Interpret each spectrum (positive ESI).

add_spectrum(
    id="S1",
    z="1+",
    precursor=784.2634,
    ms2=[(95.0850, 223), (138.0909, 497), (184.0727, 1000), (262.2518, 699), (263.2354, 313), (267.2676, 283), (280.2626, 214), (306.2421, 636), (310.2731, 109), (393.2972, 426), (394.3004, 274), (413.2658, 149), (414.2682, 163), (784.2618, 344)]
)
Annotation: Fragments with one fitting formula: 138.0909 C8H12NO+, 95.0850 C7H11+. No formula scored well. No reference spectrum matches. Observed at 1149 s.

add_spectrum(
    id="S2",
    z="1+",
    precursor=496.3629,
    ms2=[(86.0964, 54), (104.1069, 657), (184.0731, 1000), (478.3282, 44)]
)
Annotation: Ranked ion formulas (unconfirmed): C28H50NO6+ (score 0.82, explains 96%). If C28H50NO6+: fragment formulas: 104.1069 C5H14NO+, 86.0964 C5H12N+. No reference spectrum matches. Observed at 1154 s.

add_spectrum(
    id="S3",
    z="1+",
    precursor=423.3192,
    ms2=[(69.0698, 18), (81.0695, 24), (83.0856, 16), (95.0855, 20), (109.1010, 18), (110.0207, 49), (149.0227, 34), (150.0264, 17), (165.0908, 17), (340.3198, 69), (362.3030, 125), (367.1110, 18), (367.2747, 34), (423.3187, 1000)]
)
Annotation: Best ion formula, uncertain: C22H44N2NaO4+. Observed at 1157 s.
Peak formulas, by exact mass: 69.0698 C5H9+; 81.0695 C6H9+; 83.0856 C6H11+; 95.0855 C7H11+; 109.1010 C8H13+; 110.0207 C3H5NNaO2+; 165.0908 C10H13O2+; 340.3198 C21H42NO2+ (loss of CH2NNaO2); 362.3030 C21H41NNaO2+ (loss of CH3NO2); 423.3187 C22H44N2NaO4+ precursor

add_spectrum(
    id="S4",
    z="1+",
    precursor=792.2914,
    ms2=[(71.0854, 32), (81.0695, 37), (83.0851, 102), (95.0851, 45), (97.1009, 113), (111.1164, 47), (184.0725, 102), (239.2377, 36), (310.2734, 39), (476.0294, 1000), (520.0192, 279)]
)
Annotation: Fragments with one fitting formula: 97.1009 C7H13+, 83.0851 C6H11+. No formula scored well. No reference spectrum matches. Observed at 1159 s.

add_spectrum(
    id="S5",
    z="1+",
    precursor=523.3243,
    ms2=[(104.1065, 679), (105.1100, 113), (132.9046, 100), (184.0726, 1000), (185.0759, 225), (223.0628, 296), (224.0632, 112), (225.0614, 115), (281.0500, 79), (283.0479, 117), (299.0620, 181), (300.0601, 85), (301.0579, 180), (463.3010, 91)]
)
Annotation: Fragments with one fitting formula: 104.1065 C5H14NO+. No formula scored well. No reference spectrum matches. Observed at 1160 s.

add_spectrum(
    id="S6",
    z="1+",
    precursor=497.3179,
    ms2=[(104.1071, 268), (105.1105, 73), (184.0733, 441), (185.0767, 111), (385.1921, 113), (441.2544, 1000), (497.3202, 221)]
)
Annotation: Mass differences fit C4H8 to 441.2544. Fragments with one fitting formula: 104.1071 C5H14NO+. No formula scored well. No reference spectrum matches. Observed at 1162 s.

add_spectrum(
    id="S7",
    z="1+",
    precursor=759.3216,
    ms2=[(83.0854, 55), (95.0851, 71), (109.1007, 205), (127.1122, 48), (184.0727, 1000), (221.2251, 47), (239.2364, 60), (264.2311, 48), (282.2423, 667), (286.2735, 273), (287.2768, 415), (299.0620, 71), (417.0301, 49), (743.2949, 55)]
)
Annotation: Fragments with one fitting formula: 109.1007 C8H13+, 95.0851 C7H11+, 83.0854 C6H11+. No formula scored well. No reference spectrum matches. Observed at 1162 s.

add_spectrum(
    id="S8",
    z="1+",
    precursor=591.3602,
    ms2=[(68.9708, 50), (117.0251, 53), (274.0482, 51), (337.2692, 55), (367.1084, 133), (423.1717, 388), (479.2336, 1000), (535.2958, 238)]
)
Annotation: Mass differences fit C4H8 to 535.2958. Ranked ion formulas (unconfirmed): C27H51N4O10+ (score 0.31, explains 87%). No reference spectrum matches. Observed at 1163 s.

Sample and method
Organism: Homo sapiens
MS platform: Orbitrap Eclipse
Material: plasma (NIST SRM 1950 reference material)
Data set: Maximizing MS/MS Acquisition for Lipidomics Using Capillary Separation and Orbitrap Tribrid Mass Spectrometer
Tags: lipidomics, nanoLC, tribrid instrument
